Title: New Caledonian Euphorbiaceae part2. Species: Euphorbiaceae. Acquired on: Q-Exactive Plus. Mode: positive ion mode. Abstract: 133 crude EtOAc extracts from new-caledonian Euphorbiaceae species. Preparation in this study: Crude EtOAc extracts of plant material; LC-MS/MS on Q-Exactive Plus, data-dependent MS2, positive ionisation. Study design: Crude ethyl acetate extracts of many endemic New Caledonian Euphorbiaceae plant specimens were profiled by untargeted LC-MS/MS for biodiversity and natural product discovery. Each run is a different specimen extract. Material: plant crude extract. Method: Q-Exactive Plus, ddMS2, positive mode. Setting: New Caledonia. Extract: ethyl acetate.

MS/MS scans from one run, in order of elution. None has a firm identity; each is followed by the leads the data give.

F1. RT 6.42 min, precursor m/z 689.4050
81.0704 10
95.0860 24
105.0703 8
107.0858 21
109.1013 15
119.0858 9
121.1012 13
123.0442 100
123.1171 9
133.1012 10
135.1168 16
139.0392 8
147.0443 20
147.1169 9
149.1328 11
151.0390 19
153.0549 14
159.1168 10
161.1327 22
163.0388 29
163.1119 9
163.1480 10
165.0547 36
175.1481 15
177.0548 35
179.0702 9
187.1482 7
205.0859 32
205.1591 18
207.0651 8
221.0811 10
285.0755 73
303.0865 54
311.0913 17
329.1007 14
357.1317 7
Small ions: 163.1480 C12H19+, 163.1119 C11H15O+, 161.1327 C12H17+, 159.1168 C12H15+, 153.0549 C8H9O3+, 149.1328 C11H17+, 147.1169 C11H15+, 139.0392 C7H7O3+, 133.1012 C10H13+, 123.1171 C9H15+, 123.0442 C7H7O2+, 119.0858 C9H11+, 109.1013 C8H13+, 107.0858 C8H11+, 105.0703 C8H9+, 95.0860 C7H11+, 81.0704 C6H9+. Formula: undetermined. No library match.

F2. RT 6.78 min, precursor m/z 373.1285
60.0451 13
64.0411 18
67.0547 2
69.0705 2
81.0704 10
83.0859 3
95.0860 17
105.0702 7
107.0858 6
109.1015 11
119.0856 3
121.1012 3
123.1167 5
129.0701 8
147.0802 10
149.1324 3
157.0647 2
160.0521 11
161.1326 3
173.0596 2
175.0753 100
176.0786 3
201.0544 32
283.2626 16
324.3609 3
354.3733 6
Small ions: 147.0802 C10H11O+, 129.0701 C10H9+, 109.1015 C8H13+, 107.0858 C8H11+, 105.0702 C8H9+, 95.0860 C7H11+, 81.0704 C6H9+. Formula: undetermined. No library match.

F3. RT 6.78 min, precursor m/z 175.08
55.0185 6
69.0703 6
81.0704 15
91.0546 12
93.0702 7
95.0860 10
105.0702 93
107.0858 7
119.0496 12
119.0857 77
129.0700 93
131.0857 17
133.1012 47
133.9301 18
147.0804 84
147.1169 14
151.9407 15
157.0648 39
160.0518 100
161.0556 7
Small ions: 95.0860 C7H11+, 81.0704 C6H9+, 69.0703 C5H9+, 55.0185 C3H3O+. Formula: undetermined. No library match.

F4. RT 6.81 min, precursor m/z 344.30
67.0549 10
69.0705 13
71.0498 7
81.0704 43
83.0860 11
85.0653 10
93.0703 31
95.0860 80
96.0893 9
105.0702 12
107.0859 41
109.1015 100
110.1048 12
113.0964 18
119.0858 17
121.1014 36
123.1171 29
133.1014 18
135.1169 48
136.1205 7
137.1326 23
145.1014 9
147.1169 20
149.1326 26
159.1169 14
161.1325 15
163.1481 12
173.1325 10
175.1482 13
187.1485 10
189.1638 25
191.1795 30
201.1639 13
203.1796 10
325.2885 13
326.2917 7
Small ions: 137.1326 C10H17+, 133.1014 C10H13+, 123.1171 C9H15+, 119.0858 C9H11+, 113.0964 C7H13O+, 109.1015 C8H13+, 107.0859 C8H11+, 105.0702 C8H9+, 95.0860 C7H11+, 93.0703 C7H9+, 85.0653 C5H9O+, 83.0860 C6H11+, 81.0704 C6H9+, 71.0498 C4H7O+, 69.0705 C5H9+, 67.0549 C5H7+. Formula: undetermined. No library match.

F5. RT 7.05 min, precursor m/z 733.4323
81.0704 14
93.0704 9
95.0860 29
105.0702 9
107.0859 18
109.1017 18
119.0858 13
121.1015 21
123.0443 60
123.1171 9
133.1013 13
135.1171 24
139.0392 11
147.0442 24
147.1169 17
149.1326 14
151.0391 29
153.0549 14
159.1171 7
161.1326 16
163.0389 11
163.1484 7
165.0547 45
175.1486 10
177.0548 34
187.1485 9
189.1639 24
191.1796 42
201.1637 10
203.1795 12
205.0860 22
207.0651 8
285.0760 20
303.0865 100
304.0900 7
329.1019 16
Small ions: 163.1484 C12H19+, 161.1326 C12H17+, 159.1171 C12H15+, 153.0549 C8H9O3+, 149.1326 C11H17+, 147.1169 C11H15+, 139.0392 C7H7O3+, 133.1013 C10H13+, 123.1171 C9H15+, 123.0443 C7H7O2+, 119.0858 C9H11+, 109.1017 C8H13+, 107.0859 C8H11+, 105.0702 C8H9+, 95.0860 C7H11+, 93.0704 C7H9+, 81.0704 C6H9+. Formula: undetermined. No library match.

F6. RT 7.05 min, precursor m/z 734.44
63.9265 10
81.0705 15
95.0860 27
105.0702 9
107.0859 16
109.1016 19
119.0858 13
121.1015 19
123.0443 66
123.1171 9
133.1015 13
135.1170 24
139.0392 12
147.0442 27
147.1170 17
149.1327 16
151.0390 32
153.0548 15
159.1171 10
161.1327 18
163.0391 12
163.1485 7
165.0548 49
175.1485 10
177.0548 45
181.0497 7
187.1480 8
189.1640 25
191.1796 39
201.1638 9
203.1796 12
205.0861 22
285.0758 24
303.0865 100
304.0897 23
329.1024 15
Small ions: 163.1485 C12H19+, 161.1327 C12H17+, 159.1171 C12H15+, 153.0548 C8H9O3+, 149.1327 C11H17+, 147.1170 C11H15+, 139.0392 C7H7O3+, 133.1015 C10H13+, 123.1171 C9H15+, 123.0443 C7H7O2+, 119.0858 C9H11+, 109.1016 C8H13+, 107.0859 C8H11+, 105.0702 C8H9+, 95.0860 C7H11+, 81.0705 C6H9+. Formula: undetermined. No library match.

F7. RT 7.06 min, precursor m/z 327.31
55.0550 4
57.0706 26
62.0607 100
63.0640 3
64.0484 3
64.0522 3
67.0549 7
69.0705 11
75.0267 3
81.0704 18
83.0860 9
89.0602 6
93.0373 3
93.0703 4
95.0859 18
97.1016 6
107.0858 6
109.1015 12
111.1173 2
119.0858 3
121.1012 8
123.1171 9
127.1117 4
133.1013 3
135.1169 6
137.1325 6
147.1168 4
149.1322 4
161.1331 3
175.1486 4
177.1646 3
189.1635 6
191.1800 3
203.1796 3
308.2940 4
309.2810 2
Small ions: 123.1171 C9H15+, 109.1015 C8H13+, 107.0858 C8H11+, 97.1016 C7H13+, 95.0859 C7H11+, 89.0602 C4H9O2+, 83.0860 C6H11+, 81.0704 C6H9+, 69.0705 C5H9+, 67.0549 C5H7+. Formula: undetermined. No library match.

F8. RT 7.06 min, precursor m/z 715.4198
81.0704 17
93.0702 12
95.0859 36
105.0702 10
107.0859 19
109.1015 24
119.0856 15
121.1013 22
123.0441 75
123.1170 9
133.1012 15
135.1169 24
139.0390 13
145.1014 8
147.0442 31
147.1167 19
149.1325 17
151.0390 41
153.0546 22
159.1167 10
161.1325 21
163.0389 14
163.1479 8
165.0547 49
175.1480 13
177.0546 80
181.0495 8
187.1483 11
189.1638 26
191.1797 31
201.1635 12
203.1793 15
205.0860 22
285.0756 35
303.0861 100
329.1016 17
Small ions: 163.1479 C12H19+, 161.1325 C12H17+, 159.1167 C12H15+, 153.0546 C8H9O3+, 149.1325 C11H17+, 147.1167 C11H15+, 145.1014 C11H13+, 139.0390 C7H7O3+, 133.1012 C10H13+, 123.1170 C9H15+, 123.0441 C7H7O2+, 119.0856 C9H11+, 109.1015 C8H13+, 107.0859 C8H11+, 105.0702 C8H9+, 95.0859 C7H11+, 93.0702 C7H9+, 81.0704 C6H9+. Formula: undetermined. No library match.

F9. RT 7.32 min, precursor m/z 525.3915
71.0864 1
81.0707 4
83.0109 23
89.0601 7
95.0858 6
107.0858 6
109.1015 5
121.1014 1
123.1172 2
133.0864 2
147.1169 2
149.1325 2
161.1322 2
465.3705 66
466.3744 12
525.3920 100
Small ions: 109.1015 C8H13+, 107.0858 C8H11+, 95.0858 C7H11+, 89.0601 C4H9O2+. Formula: undetermined. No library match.

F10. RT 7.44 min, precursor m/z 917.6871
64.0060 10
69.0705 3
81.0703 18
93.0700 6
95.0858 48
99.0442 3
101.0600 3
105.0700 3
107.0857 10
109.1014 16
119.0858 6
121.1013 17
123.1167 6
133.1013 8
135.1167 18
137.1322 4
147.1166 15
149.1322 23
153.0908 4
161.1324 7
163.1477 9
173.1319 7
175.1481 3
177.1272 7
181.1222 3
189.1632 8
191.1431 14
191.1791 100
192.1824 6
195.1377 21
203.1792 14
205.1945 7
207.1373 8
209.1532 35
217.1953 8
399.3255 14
Small ions: 161.1324 C12H17+, 149.1322 C11H17+, 147.1166 C11H15+, 133.1013 C10H13+, 123.1167 C9H15+, 119.0858 C9H11+, 109.1014 C8H13+, 107.0857 C8H11+, 95.0858 C7H11+, 93.0700 C7H9+, 81.0703 C6H9+. Formula: undetermined. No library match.

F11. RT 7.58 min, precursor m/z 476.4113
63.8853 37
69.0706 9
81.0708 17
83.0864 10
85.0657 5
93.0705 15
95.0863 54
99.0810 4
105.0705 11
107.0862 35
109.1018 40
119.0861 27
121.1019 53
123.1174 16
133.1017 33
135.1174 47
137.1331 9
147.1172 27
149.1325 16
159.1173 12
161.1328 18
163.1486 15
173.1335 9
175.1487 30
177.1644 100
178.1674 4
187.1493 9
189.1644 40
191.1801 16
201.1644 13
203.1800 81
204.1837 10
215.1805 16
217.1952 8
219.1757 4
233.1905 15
Small ions: 163.1486 C12H19+, 161.1328 C12H17+, 159.1173 C12H15+, 149.1325 C11H17+, 147.1172 C11H15+, 137.1331 C10H17+, 133.1017 C10H13+, 123.1174 C9H15+, 119.0861 C9H11+, 109.1018 C8H13+, 107.0862 C8H11+, 105.0705 C8H9+, 95.0863 C7H11+, 93.0705 C7H9+. Formula: undetermined. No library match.

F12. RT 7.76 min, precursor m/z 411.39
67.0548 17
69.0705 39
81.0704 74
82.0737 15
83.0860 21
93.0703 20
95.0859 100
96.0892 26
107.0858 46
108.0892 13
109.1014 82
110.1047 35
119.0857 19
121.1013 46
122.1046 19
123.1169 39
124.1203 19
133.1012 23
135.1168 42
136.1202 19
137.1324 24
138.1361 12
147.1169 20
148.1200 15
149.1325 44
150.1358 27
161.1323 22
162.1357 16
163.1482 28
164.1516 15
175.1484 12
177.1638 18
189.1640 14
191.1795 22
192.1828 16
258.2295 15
Small ions: 163.1482 C12H19+, 161.1323 C12H17+, 149.1325 C11H17+, 147.1169 C11H15+, 137.1324 C10H17+, 133.1012 C10H13+, 123.1169 C9H15+, 119.0857 C9H11+, 109.1014 C8H13+, 107.0858 C8H11+, 95.0859 C7H11+, 93.0703 C7H9+, 83.0860 C6H11+, 81.0704 C6H9+, 69.0705 C5H9+, 67.0548 C5H7+. Formula: undetermined. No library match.

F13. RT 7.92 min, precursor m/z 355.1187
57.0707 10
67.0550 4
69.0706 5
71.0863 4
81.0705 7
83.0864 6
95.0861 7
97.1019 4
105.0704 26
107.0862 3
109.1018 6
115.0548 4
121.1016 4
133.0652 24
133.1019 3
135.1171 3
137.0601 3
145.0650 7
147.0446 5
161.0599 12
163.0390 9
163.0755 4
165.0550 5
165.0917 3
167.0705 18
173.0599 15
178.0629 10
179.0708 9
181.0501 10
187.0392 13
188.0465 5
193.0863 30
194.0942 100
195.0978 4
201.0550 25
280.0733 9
Small ions: 109.1018 C8H13+, 105.0704 C8H9+, 95.0861 C7H11+, 81.0705 C6H9+. Formula: undetermined. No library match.

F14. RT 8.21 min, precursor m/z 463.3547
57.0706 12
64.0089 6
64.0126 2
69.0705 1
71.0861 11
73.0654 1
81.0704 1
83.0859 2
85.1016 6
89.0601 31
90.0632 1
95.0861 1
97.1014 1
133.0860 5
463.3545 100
Small ions: 133.0860 C6H13O3+, 89.0601 C4H9O2+, 85.1016 C6H13+, 83.0859 C6H11+, 71.0861 C5H11+. Commonly read as 133.0860 (polyethylene glycol unit), 89.0601 (polyethylene glycol unit), though other structures fit. Formula: undetermined. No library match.

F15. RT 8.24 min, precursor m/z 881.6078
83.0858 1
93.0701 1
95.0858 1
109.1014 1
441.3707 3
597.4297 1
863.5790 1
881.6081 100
Small ions: 109.1014 C8H13+, 95.0858 C7H11+, 93.0701 C7H9+, 83.0858 C6H11+. Formula: undetermined. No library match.

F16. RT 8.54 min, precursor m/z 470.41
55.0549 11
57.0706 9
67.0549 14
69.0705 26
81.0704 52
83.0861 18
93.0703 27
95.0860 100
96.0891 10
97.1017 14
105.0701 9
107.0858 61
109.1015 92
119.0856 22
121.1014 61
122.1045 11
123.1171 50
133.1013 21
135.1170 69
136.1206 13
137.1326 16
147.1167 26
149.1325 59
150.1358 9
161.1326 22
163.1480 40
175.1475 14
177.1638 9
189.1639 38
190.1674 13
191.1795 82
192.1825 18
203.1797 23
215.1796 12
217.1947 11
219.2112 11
Small ions: 163.1480 C12H19+, 161.1326 C12H17+, 149.1325 C11H17+, 147.1167 C11H15+, 137.1326 C10H17+, 133.1013 C10H13+, 123.1171 C9H15+, 119.0856 C9H11+, 109.1015 C8H13+, 107.0858 C8H11+, 105.0701 C8H9+, 97.1017 C7H13+, 95.0860 C7H11+, 93.0703 C7H9+, 83.0861 C6H11+, 81.0704 C6H9+, 69.0705 C5H9+, 67.0549 C5H7+. Formula: undetermined. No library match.
